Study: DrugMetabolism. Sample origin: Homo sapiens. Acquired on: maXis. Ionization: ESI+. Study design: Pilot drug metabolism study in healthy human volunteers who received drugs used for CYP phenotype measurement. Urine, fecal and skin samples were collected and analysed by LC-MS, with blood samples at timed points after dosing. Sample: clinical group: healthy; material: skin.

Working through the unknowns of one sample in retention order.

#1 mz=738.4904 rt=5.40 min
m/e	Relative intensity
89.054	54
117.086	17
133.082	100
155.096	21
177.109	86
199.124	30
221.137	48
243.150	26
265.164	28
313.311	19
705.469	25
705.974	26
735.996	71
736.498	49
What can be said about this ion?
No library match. No formula scored well.

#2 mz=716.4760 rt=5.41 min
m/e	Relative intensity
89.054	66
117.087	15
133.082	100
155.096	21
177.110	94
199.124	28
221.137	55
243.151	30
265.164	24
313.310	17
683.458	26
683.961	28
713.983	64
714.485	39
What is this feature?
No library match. No formula scored well.

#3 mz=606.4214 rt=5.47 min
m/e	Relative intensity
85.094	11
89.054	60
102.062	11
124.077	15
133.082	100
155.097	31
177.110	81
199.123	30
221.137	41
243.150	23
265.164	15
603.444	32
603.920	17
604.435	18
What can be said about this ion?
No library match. No formula scored well. Fragments with one fitting formula: 124.077 C7H10NO+.

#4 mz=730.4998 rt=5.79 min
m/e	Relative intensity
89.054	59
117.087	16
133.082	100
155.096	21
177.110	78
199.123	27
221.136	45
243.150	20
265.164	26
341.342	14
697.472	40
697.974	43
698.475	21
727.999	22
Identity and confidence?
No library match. No formula scored well. Precursor loses CH4O to 698.475.

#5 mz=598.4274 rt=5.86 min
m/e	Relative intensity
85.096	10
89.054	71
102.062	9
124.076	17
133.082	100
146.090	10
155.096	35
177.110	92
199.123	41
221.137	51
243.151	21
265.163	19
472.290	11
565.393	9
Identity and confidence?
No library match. No formula scored well. Fragments with one fitting formula: 146.090 C5H12N3O2+, 124.076 C7H10NO+.

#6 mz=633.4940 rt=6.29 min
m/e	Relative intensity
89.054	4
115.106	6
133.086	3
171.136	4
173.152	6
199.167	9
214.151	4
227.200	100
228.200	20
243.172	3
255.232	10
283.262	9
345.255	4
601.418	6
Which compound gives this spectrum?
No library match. Candidate ion formulas, none certain: C34H70N2O6P+, score 0.14.

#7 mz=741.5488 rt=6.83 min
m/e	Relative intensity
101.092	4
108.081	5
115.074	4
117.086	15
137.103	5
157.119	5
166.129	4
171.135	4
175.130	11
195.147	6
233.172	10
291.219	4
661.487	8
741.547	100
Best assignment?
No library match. No formula scored well. Fragments with one fitting formula: 108.081 C7H10N+.

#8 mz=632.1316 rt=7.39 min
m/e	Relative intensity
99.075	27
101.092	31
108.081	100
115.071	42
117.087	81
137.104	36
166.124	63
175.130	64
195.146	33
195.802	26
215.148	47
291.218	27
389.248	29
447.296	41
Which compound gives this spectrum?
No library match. No formula scored well. Fragments with one fitting formula: 108.081 C7H10N+.

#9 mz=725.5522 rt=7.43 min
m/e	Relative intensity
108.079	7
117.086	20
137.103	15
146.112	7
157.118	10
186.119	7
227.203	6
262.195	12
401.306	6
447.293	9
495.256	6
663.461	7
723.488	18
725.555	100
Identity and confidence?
Ion formula probably C41H78N2O6P+. A better scan would help confirm this.

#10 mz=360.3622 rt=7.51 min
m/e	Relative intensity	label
90.956	2
90.975	3
91.047	12
92.053	3
134.098	2	C9H12N+
158.961	6
226.950	4
268.299	29	C18H38N+
269.302	2
317.259	2
340.357	3
341.338	2
358.365	2
360.363	100	C25H46N+ (precursor)
Best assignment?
Tentatively Cetalkonium, CCCCCCCCCCCCCCCC[N+](C)(C)Cc1ccccc1 or a related isomer (C25H46N, [M]+). Likely class: Benzene and substituted derivatives. (p = 0.58).
Ranked candidates for C25H46N [M]+: Cetalkonium, CCCCCCCCCCCCCCCC[N+](C)(C)Cc1ccccc1 0.58 | benzyl-diethyl-tetradecylazanium, CCCCCCCCCCCCCC[N+](CC)(CC)Cc1ccccc1 0.04 | something else 0.38
